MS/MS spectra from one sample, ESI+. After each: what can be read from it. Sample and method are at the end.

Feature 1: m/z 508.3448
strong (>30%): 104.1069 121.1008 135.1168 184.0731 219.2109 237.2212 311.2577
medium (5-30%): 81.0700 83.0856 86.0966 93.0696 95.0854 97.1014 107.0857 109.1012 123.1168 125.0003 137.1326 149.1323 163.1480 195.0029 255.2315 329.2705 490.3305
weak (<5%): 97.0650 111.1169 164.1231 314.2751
Tentative formulas, best first: C29H50NO4S+ 0.84. Top candidate: [M+H]+ of C29H49NO4S. Under C29H50NO4S+: peaks explained: 311.2577 C19H35O3+, 255.2315 C16H31O2+, 237.2212 C16H29O+, 219.2109 C16H27+, 163.1480 C12H19+, 149.1323 C11H17+, 137.1326 C10H17+, 135.1168 C10H15+, 123.1168 C9H15+, 121.1008 C9H13+, 111.1169 C8H15+, 109.1012 C8H13+, 107.0857 C8H11+, 104.1069 C5H14NO+, 97.1014 C7H13+, 97.0650 C6H9O+, 95.0854 C7H11+, 93.0696 C7H9+, 86.0966 C5H12N+, 83.0856 C6H11+, 81.0700 C6H9+. RT 4.8 min.

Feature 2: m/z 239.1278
strong (>30%): 105.0335 [C7H5O+] 155.1179 163.0753 [C10H11O2+]
medium (5-30%): 89.0597 [C4H9O2+] 133.0857 [C6H13O3+] 138.0910
weak (<5%): 79.0546 109.0649 230.9375
Ion C13H19O4+, likely [M+H]+ of C13H18O4; structure open. Class: Benzene and substituted derivatives. This scan alone may not settle the call. RT 3.7 min.

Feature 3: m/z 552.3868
strong (>30%): 140.0681 [C5H11NNaO2+] 431.3124 [C25H44NaO4+]
medium (5-30%): 449.3244 465.3176 [C25H46NaO6+] 552.3864 [C29H55NNaO7+ precursor]
weak (<5%): 435.3091
Tentative composition C29H55NNaO7+. RT 5.8 min.

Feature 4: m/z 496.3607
strong (>30%): 409.2922 [C22H42NaO5+] 496.3605 [C26H51NNaO6+ precursor]
medium (5-30%): 393.2974 [C22H42NaO4+]
Tentative composition C26H51NNaO6+. This scan alone may not settle the call. RT 5.2 min.

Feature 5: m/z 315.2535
strong (>30%): 81.0700 [C6H9+] 83.0856 [C6H11+] 95.0855 [C7H11+] 97.1012 [C7H13+] 109.1011 [C8H13+] 111.1167 [C8H15+] 133.1011 [C10H13+] 161.1323 [C12H17+] 245.2265 263.2369
medium (5-30%): 91.0543 [C7H7+] 93.0698 [C7H9+] 105.0698 [C8H9+] 107.0854 [C8H11+] 119.0854 [C9H11+] 121.1012 [C9H13+] 123.1168 [C9H15+] 125.1325 [C9H17+] 135.1166 [C10H15+] 147.1168 [C11H15+] 149.1324 [C11H17+] 151.1117 [C10H15O+] 163.1481 [C12H19+] 165.1275 [C11H17O+] 175.1481 179.1431 189.1631 193.1588
Ion C18H35O4+, likely [M+H]+ of C18H34O4; structure open. RT 4.3 min.

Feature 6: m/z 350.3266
strong (>30%): 85.1013 [C6H13+] 89.0598 151.0966 [C6H15O4+] 333.2998 [C19H41O4+]
medium (5-30%): 99.1169 [C7H15+] 113.1326 [C8H17+] 133.0858
weak (<5%): 83.0857 102.0064 107.0703 111.1165 127.1479 305.9429
[M+NH4]+ of C19H40O4; a weak lead is 2-[2-(2-tridecoxyethoxy)ethoxy]ethanol, CCCCCCCCCCCCCOCCOCCOCCO or something close to it. Class: Organooxygen compounds. RT 5.5 min.
Possible structures for C19H40O4 [M+NH4]+ (probability): 2-[2-(2-tridecoxyethoxy)ethoxy]ethanol, CCCCCCCCCCCCCOCCOCCOCCO: 57%; none of these: 43%

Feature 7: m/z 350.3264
strong (>30%): 85.1013 [C6H13+] 89.0597 151.0965 [C6H15O4+] 333.2997 [C19H41O4+]
medium (5-30%): 99.1169 [C7H15+] 113.1323 [C8H17+] 133.0860
weak (<5%): 107.0702 127.1481 333.3370
[M+NH4]+ of C19H40O4; a weak lead is 2-[2-(2-tridecoxyethoxy)ethoxy]ethanol, CCCCCCCCCCCCCOCCOCCOCCO or something close to it. Class: Organooxygen compounds. RT 5.6 min.
Possible structures for C19H40O4 [M+NH4]+ (probability): 2-[2-(2-tridecoxyethoxy)ethoxy]ethanol, CCCCCCCCCCCCCOCCOCCOCCO: 57%; none of these: 43%

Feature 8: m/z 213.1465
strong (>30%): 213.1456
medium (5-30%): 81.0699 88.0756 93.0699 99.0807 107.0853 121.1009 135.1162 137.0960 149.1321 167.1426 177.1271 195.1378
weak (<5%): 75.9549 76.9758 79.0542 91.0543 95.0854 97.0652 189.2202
Low-mass fragments fit 149.1321 C11H17+, 137.0960 C9H13O+, 135.1162 C10H15+, 121.1009 C9H13+, 107.0853 C8H11+, 95.0854 C7H11+, 93.0699 C7H9+, 81.0699 C6H9+. RT 3.4 min.

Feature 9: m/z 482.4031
strong (>30%): 89.0598 133.0859 395.3133
medium (5-30%): 85.1013 [C6H13+] 177.1121 283.1749 [C12H27O7+] 379.3184 465.3782 [C25H53O7+]
weak (<5%): 83.0856 99.1168 [C7H15+] 111.1166 117.0913 195.1228 221.1378 239.1489 271.2626
Ion C25H56NO7+, likely [M+NH4]+ of C25H52O7; structure open. Class: Organooxygen compounds. This scan alone may not settle the call. RT 5.6 min.
Possible structures for C25H52O7 [M+NH4]+ (probability): CCCCCCCCCCCCCOCCOCCOCCOCCOCCOCCO: 30%; CC(C)CCCCCCCCCCOCCOCCOCCOCCOCCOCCO: 8%; none of these: 62%

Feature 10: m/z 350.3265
strong (>30%): 85.1012 [C6H13+] 89.0597 151.0965 [C6H15O4+]
medium (5-30%): 99.1170 [C7H15+] 107.0703 [C4H11O3+] 133.0858 333.2994 [C19H41O4+]
weak (<5%): 113.1325
[M+NH4]+ of C19H40O4; a weak lead is 2-[2-(2-tridecoxyethoxy)ethoxy]ethanol, CCCCCCCCCCCCCOCCOCCOCCO or something close to it. Class: Organooxygen compounds. RT 5.8 min.
Possible structures for C19H40O4 [M+NH4]+ (probability): 2-[2-(2-tridecoxyethoxy)ethoxy]ethanol, CCCCCCCCCCCCCOCCOCCOCCO: 57%; none of these: 43%

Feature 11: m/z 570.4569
strong (>30%): 89.0597 [C4H9O2+] 133.0858 [C6H13O3+]
medium (5-30%): 85.1012 [C6H13+] 87.0443 [C4H7O2+] 99.1170 [C7H15+] 117.0909 [C6H13O2+] 127.1474 [C9H19+] 177.1119 [C8H17O4+] 183.2103 [C13H27+] 371.2272 [C16H35O9+] 553.4294 [C29H61O9+]
weak (<5%): 83.0859 97.1014 111.1166 [C8H15+] 113.1325 160.8493 204.8081 315.2891 415.1145
Ion C29H64NO9+, likely [M+NH4]+ of C29H60O9; structure open. Class: Organooxygen compounds. RT 5.7 min.
Possible structures for C29H60O9 [M+NH4]+ (probability): CCCCCCCCCCCCCOCCOCCOCCOCCOCCOCCOCCOCCO: 24%; CCCCCCCCCCCCOCCOCCOCCOCCOCCOCCOCCOCCOC: 4%; CC(C)CCCCCCCCCCOCCOCCOCCOCCOCCOCCOCCOCCO: 3%; none of these: 69%

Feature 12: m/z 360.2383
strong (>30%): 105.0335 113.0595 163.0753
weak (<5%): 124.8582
Tentative formulas, best first: C18H34NO6+ 0.75. Under C18H34NO6+: peaks explained: 163.0753 C10H11O2+, 113.0595 C6H9O2+, 105.0335 C7H5O+. RT 5.2 min.

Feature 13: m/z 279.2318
strong (>30%): 80.9480 81.0701 [C6H9+] 95.0856 [C7H11+] 109.1010 [C8H13+] 279.2318 [C18H31O2+ precursor]
medium (5-30%): 79.0544 [C6H7+] 83.0857 [C6H11+] 85.1013 [C6H13+] 93.0698 [C7H9+] 99.0803 [C6H11O+] 105.0702 [C8H9+] 107.0853 [C8H11+] 113.0959 [C7H13O+] 119.0853 [C9H11+] 121.1015 [C9H13+] 123.1167 [C9H15+] 131.0857 [C10H11+] 133.1014 [C10H13+] 135.0805 [C9H11O+] 135.1164 [C10H15+] 137.1323 [C10H17+] 147.1167 [C11H15+] 149.1323 [C11H17+] 159.1170 173.1328 191.1428 [C13H19O+] 243.2112 [C18H27+] 261.2215 [C18H29O+]
Likely the lipid FA 18:3 (C18H30O2, [M+H]+). RT 3.8 min.

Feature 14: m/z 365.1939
strong (>30%): 365.1932 [C18H30NaO6+ precursor]
medium (5-30%): 127.0386 [C6H7O3+] 153.0546 [C8H9O3+]
weak (<5%): 83.0494 [C5H7O+] 99.0440 [C5H7O2+] 208.0960 287.7661 305.1738 [C18H25O4+] 348.3424
Ion C18H30NaO6+, likely [M+Na]+ of C18H30O6; structure open. RT 5.4 min.

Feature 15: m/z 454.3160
strong (>30%): 194.0810 [C10H12NO3+] 195.0650 [C10H11O4+]
medium (5-30%): 99.0804 [C6H11O+] 116.1070 [C6H14NO+] 121.0646 [C8H9O+] 123.0803 [C8H11O+] 149.0597 [C9H9O2+] 153.0910 [C9H13O2+] 166.0862 [C9H12NO2+] 167.0702 [C9H11O3+] 181.0858 [C10H13O3+] 199.0964 [C10H15O4+] 212.0916 [C10H14NO4+] 227.0912 [C11H15O5+] 324.2169 [C18H30NO4+]
weak (<5%): 93.0699 95.0855 105.0701 139.0753 184.0965 185.0807 252.1227 310.1639 422.2901 454.3147 [C25H44NO6+ precursor]
Ion C25H44NO6+, likely [M+H]+ of C25H43NO6; structure open. This ion alone may not settle the call. RT 5.6 min.

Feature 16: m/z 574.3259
strong (>30%): 313.2736 [C19H37O3+]
medium (5-30%): 81.0700 [C6H9+] 83.0856 [C6H11+] 85.1013 [C6H13+] 95.0855 [C7H11+] 97.1011 [C7H13+] 109.1011 [C8H13+] 123.1166 [C9H15+] 191.0015 [C6H7O5S+] 239.2365 [C16H31O+] 331.2844 [C19H39O4+]
weak (<5%): 75.0444 91.9996 111.1168 137.1322 196.8836 257.2483 435.0329 536.3886
A weak lead: SQMG 16:0, C25H48O11S, [M+NH4]+. RT 4.8 min.

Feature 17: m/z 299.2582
strong (>30%): 282.2793
medium (5-30%): 81.0701 [C6H9+] 83.0855 [C6H11+] 91.0546 [C7H7+] 95.0855 [C7H11+] 97.1012 [C7H13+] 105.0700 [C8H9+] 107.0850 [C8H11+] 109.1012 [C8H13+] 111.1169 [C8H15+] 121.1014 [C9H13+] 133.1013 [C10H13+] 135.1165 [C10H15+] 147.1167 [C11H15+] 149.1330 [C11H17+] 161.1323 [C12H17+] 175.1474 245.2261 [C18H29+] 263.2372 [C18H31O+]
weak (<5%): 93.0703 [C7H9+] 123.1168 [C9H15+] 125.1319 [C9H17+] 148.8185 163.1474 [C12H19+] 165.1277 193.1594 217.1385 244.0655
The ion is C18H35O3+. RT 4.4 min.

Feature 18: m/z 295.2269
strong (>30%): 90.9766 254.1151
medium (5-30%): 81.0701 [C6H9+] 83.0858 [C6H11+] 91.0540 [C7H7+] 93.0698 [C7H9+] 95.0855 [C7H11+] 97.0650 [C6H9O+] 99.0803 [C6H11O+] 105.0698 [C8H9+] 107.0856 [C8H11+] 109.1011 [C8H13+] 119.0855 [C9H11+] 121.1012 [C9H13+] 133.1012 [C10H13+] 135.1168 [C10H15+] 139.1121 [C9H15O+] 145.1012 [C11H13+] 147.1168 [C11H15+] 149.1320 [C11H17+] 158.9639 161.1326 [C12H17+] 163.1112 [C11H15O+] 241.1957 [C18H25+] 259.2068 277.2175 278.2480 295.2249 [C18H31O3+ precursor]
The ion is C18H31O3+. RT 4.4 min.

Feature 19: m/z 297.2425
strong (>30%): 238.2165 279.2317 [C18H31O2+]
medium (5-30%): 79.0545 [C6H7+] 81.0700 [C6H9+] 83.0856 [C6H11+] 85.1012 [C6H13+] 93.0697 [C7H9+] 95.0855 [C7H11+] 107.0851 [C8H11+] 109.1012 [C8H13+] 113.0959 [C7H13O+] 121.1012 [C9H13+] 123.1168 [C9H15+] 126.0913 133.1014 [C10H13+] 135.1167 [C10H15+] 147.1170 [C11H15+] 149.0959 [C10H13O+] 149.1323 [C11H17+] 167.1430 [C11H19O+] 173.1324 195.1489 232.9279 243.2108 [C18H27+] 250.9385 261.2210 [C18H29O+]
weak (<5%): 99.0803 [C6H11O+] 131.0854 [C10H11+]
The ion is C18H33O3+. RT 3.8 min.

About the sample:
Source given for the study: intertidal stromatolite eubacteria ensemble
Instrument: Q Exactive
Preparation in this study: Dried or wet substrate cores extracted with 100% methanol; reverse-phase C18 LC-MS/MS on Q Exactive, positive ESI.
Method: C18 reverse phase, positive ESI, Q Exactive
Setting: Lower of pool
Time: day 2
Core depth: bottom
Extract: methanol (100%)
Material: stromatolite substrate core
Study: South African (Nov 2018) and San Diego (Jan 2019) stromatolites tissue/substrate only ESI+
